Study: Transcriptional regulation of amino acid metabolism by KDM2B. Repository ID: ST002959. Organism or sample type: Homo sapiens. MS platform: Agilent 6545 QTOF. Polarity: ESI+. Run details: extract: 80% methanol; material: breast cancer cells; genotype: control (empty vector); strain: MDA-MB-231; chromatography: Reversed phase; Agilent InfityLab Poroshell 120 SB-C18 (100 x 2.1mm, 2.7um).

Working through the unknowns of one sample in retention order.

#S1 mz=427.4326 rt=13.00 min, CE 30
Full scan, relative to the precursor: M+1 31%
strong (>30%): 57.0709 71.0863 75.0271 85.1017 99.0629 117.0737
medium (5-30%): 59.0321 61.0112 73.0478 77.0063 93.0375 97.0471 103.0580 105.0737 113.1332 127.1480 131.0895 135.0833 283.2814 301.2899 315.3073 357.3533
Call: By mass alone: 113.1332 C8H17+, 85.1017 C6H13+, 71.0863 C5H11+.

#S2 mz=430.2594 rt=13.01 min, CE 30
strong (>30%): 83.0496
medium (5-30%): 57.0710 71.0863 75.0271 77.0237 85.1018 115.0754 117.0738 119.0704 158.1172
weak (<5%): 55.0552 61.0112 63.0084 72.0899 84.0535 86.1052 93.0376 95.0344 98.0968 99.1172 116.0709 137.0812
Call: Reads as multiply charged ion. This ion alone may not settle the call. The spectrum may be mixed.

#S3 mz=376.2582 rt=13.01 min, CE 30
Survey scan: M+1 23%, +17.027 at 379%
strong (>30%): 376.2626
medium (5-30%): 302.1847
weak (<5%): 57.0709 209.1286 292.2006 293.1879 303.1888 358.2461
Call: Best ion formula, uncertain: C21H34N3O3+. The call may need more than this one scan.

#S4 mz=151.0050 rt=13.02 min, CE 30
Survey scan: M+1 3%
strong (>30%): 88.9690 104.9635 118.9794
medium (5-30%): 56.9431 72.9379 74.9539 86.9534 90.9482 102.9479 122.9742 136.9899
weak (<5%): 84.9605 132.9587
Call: Reads as inorganic or metal-containing ion.

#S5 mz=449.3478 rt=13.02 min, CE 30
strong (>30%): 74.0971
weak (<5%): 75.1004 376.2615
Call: By mass alone: 74.0971 C4H12N+. Tentative formulas, best first: C25H45N4O3+ 0.44.

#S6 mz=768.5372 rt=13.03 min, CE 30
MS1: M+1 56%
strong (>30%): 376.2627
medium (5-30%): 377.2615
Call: Likely CC(C)(C)C(=O)Nc1cc(NC(=O)C(C)(C)C)cc(NC(=O)C(C)(C)C)c1 (C21H33N3O3, [2M+NH4]+). This ion alone may not settle the call.
Peaks:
  377.2615 C25H33N2O+

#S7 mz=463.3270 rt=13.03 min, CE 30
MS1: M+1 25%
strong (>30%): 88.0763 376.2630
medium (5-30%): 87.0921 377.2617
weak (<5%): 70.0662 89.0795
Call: Tentative formulas, best first: C25H43N4O4+ 0.66. Top candidate: [M+H]+ of C25H42N4O4. Under C25H43N4O4+: assigned ions: 88.0763 C4H10NO+, 87.0921 C4H11N2+.

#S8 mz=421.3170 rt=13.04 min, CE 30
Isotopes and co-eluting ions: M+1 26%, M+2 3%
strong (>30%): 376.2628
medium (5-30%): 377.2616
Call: Best ion formula, uncertain: C23H41N4O3+.

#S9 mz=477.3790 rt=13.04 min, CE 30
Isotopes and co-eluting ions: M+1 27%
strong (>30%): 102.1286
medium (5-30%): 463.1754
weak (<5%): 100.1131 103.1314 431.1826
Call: By mass alone: 102.1286 C6H16N+. Tentative formulas, best first: C27H49N4O3+ 0.39.

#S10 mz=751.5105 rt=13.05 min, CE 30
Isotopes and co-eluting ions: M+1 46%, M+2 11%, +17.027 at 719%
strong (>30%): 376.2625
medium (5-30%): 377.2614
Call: Likely CC(C)(C)C(=O)Nc1cc(NC(=O)C(C)(C)C)cc(NC(=O)C(C)(C)C)c1 (C21H33N3O3, [2M+H]+). This ion alone may not settle the call.
Peaks:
  377.2614 C25H33N2O+

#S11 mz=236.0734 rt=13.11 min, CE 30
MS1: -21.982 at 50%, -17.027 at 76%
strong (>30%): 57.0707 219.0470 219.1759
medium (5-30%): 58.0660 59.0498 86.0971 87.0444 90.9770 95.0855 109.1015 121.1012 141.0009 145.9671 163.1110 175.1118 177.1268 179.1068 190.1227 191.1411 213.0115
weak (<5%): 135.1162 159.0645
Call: Best ion formula, uncertain: C12H14NO2S+.

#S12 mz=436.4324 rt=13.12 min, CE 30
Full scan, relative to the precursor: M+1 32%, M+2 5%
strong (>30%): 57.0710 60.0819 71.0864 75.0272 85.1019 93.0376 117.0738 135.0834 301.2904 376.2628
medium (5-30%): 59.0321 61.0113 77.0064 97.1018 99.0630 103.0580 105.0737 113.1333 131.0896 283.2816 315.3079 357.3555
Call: By mass alone: 113.1333 C8H17+, 97.1018 C7H13+, 85.1019 C6H13+.

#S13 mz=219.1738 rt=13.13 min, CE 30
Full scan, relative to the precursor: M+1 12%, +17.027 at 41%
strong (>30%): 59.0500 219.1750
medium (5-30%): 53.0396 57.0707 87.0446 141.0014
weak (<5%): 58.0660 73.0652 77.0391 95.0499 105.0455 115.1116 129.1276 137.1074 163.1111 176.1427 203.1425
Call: Best ion formula, uncertain: C15H23O+.
Peaks:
  53.0396 C4H5+
  57.0707 C4H9+
  59.0500 C3H7O+
  73.0652 C4H9O+
  95.0499 C6H7O+
  219.1750 C15H23O+ (precursor)

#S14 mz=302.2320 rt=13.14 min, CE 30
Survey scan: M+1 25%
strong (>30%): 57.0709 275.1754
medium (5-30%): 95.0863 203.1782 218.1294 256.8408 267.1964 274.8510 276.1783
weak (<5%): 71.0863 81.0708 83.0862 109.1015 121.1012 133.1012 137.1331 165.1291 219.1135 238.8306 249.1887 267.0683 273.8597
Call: Composition C16H32NO4+; not identified further. A better scan would help confirm this.

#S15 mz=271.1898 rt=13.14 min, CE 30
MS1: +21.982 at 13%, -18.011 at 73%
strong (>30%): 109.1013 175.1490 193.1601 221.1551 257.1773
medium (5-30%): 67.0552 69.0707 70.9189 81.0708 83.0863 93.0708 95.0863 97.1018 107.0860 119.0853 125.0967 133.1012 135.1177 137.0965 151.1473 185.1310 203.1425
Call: Composition C15H27O4+; not identified further.
Peaks:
  67.0552 C5H7+
  69.0707 C5H9+
  81.0708 C6H9+
  83.0863 C6H11+
  93.0708 C7H9+
  95.0863 C7H11+
  97.1018 C7H13+
  107.0860 C8H11+
  109.1013 C8H13+
  119.0853 C9H11+
  125.0967 C8H13O+
  133.1012 C10H13+
  135.1177 C10H15+
  137.0965 C9H13O+
  175.1490 C13H19+
  193.1601 C13H21O+
  221.1551 C14H21O2+

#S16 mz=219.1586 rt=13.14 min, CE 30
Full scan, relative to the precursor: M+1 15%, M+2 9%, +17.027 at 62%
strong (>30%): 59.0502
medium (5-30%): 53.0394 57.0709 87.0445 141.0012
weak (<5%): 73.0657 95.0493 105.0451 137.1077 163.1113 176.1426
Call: Best ion formula, uncertain: C11H23O4+. This ion alone may not settle the call.
Peaks:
  53.0394 C4H5+
  57.0709 C4H9+
  59.0502 C3H7O+
  73.0657 C4H9O+
  87.0445 C4H7O2+

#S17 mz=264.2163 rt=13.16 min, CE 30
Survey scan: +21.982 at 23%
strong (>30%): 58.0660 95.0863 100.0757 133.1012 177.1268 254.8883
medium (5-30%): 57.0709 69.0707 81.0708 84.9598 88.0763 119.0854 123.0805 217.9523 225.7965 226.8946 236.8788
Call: Best ion formula, uncertain: C13H30NO4+.
Ranked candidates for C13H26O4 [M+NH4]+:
  2,13-dihydroxytridecanoic acid, O=C(O)C(O)CCCCCCCCCCCO: 11%
  not listed: 89%
Peaks:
  57.0709 C4H9+
  58.0660 C3H8N+
  69.0707 C5H9+
  81.0708 C6H9+
  88.0763 C4H10NO+
  95.0863 C7H11+
  100.0757 C5H10NO+
  119.0854 C9H11+
  123.0805 C8H11O+
  133.1012 C10H13+

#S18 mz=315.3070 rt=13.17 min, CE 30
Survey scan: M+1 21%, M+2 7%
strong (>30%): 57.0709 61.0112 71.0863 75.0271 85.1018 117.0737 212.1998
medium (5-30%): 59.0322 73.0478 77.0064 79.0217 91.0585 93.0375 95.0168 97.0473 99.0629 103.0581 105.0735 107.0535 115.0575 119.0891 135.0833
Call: By mass alone: 85.1018 C6H13+, 71.0863 C5H11+.

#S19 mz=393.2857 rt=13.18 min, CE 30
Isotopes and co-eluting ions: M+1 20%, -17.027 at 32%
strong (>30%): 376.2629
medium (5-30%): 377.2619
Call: Best ion formula, uncertain: C21H37N4O3+. This ion alone may not settle the call.

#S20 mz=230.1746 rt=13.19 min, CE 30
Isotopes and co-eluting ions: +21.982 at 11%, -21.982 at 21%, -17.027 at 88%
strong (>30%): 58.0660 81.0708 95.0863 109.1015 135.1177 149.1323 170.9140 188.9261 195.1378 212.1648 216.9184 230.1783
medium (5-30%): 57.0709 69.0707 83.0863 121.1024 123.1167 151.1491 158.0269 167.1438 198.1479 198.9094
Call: Mass differences fit H2O to 212.1648, H2O + NH3 to 195.1378. By mass alone: 167.1438 C11H19O+, 151.1491 C11H19+, 109.1015 C8H13+, 95.0863 C7H11+, 83.0863 C6H11+.

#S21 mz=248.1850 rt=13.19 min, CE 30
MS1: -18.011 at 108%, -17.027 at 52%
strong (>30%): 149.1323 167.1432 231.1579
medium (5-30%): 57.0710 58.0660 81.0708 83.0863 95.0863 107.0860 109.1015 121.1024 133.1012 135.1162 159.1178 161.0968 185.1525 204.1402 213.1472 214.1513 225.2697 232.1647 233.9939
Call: Composition C12H26NO4+; not identified further.
Peaks:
  57.0710 C4H9+
  81.0708 C6H9+
  83.0863 C6H11+
  95.0863 C7H11+
  107.0860 C8H11+
  109.1015 C8H13+
  121.1024 C9H13+
  133.1012 C10H13+
  149.1323 C11H17+
  159.1178 C12H15+
  167.1432 C11H19O+

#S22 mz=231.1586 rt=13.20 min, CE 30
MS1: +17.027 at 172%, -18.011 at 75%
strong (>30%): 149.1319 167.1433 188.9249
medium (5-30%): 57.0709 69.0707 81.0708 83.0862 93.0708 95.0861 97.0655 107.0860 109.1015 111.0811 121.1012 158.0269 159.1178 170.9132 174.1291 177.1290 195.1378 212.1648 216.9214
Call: Likely Dodecanedioic acid, O=C(O)CCCCCCCCCCC(=O)O or a close isomer (C12H22O4, [M+H]+). Likely class: Fatty Acyls.
Ranked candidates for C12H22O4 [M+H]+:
  Dodecanedioic acid, O=C(O)CCCCCCCCCCC(=O)O: 75%
  not listed: 25%
Peaks:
  57.0709 C4H9+
  69.0707 C5H9+
  81.0708 C6H9+
  83.0862 C6H11+
  93.0708 C7H9+
  95.0861 C7H11+
  97.0655 C6H9O+
  107.0860 C8H11+
  109.1015 C8H13+
  111.0811 C7H11O+
  121.1012 C9H13+
  159.1178 C12H15+
  167.1433 C11H19O+
  177.1290 C12H17O+
  195.1378 C12H19O2+
